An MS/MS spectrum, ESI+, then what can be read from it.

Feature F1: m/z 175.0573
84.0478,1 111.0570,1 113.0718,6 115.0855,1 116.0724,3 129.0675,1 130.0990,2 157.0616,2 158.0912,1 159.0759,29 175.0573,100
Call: No confident formula. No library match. Retention 0.3 min.

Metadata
Sample origin: Mus musculus
Mass spectrometer: maXis
Study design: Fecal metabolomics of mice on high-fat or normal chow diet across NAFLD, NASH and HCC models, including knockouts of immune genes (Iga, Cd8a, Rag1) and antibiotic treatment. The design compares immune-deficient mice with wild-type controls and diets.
Time: 6 months
Extract: ethanol-water (9:1)
Treatment: high-fat diet
Health: T1d, NASH driven HCC, no IgA
Antibiotics: none
Material: feces
Method: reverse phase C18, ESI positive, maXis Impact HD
Genotype: Iga knockout
Strain: C57Bl/6
Dataset: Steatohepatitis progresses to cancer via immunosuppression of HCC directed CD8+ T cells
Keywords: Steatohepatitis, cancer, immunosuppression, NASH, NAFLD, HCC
